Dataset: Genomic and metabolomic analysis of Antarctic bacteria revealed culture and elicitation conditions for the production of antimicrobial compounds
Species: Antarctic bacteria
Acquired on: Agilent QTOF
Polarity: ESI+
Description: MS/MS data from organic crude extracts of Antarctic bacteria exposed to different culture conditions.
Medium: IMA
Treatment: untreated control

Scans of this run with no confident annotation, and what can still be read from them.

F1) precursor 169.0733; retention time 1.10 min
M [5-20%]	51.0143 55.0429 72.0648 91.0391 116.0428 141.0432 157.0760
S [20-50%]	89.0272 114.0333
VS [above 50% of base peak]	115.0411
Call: [M+Na]+ of C9H10N2; best candidate, uncertain: Dimethylbenzimidazole, Cc1cc2nc[nH]c2cc1C. Class: Benzimidazoles. Another ion of the same compound would help confirm this. (p = 0.66).
Peak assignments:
141.0432 C7H6N2Na+ (C2H4 lost)

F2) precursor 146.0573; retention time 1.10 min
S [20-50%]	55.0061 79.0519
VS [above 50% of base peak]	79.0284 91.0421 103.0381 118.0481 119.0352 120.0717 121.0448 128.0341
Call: Small ions: 103.0381 C4H7O3+.

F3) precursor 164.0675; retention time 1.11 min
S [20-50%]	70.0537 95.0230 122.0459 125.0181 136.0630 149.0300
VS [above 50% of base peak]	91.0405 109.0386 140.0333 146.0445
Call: Unknown.

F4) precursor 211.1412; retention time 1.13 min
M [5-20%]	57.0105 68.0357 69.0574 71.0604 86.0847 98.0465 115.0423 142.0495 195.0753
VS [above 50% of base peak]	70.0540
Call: Tentative composition C11H19N2O2+. A better scan would help confirm this.

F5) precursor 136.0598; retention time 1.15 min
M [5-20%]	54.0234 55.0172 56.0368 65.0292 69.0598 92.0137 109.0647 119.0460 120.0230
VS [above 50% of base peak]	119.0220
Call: Tentative composition C5H6N5+. A better scan would help confirm this.

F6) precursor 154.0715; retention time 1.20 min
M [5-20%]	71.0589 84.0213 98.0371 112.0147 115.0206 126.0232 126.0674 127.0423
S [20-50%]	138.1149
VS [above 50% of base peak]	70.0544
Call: Tentative composition C5H8N5O+. Another ion of the same compound would help confirm this.

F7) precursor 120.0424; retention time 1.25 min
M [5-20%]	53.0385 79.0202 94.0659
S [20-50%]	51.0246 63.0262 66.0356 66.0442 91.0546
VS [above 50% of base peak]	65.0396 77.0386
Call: The ion is C5H7NNaO+. Another ion of the same compound would help confirm this. Some main peaks are unassigned, so the spectrum may be mixed.

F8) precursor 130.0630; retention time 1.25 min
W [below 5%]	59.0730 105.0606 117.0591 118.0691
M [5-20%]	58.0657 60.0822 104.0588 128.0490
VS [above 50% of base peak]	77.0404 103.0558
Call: Small ions: 58.0657 C3H8N+.

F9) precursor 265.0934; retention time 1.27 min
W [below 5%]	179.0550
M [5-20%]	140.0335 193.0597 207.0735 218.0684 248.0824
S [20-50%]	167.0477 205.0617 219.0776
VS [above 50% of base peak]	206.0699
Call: Tentative composition C16H13N2O2+. A better scan would help confirm this. (p = 0.73).
Structure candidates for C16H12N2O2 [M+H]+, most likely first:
14% Perlolyrine, OCc1ccc(-c2nccc3c2[nH]c2ccccc23)o1
86% none of these
Peak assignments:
167.0477 C12H7O+ (C4H6N2O lost)

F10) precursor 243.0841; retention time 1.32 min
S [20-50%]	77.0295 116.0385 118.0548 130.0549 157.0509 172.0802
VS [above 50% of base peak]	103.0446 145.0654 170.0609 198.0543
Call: Tentative composition C12H11N4O2+. A better scan would help confirm this. Some main peaks are unassigned, so the spectrum may be mixed.

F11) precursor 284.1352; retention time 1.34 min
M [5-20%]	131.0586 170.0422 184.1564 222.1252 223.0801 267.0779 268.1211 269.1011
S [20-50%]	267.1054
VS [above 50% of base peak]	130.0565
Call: The ion is C16H18N3O2+. A better scan would help confirm this. Some main peaks are unassigned, so the spectrum may be mixed.

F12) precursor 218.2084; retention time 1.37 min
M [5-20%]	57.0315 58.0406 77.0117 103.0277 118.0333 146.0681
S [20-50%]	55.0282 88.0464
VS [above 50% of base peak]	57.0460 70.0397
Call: Tentative composition C12H28NO2+. A better scan would help confirm this. Some main peaks are unassigned, so the spectrum may be mixed.

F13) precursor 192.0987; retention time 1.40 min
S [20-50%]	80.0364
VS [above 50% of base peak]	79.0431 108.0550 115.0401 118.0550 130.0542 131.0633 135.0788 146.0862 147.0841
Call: Unknown.

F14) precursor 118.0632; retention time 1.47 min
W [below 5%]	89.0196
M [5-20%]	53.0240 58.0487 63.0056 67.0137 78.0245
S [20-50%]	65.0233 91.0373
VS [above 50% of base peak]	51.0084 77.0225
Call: Small ions: 77.0225 C2H5O3+.

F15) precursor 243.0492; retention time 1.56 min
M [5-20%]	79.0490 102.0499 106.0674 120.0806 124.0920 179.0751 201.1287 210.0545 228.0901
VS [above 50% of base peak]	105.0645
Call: Tentative composition C14H8N2NaO+. Another ion of the same compound would help confirm this. Some main peaks are unassigned, so the spectrum may be mixed.
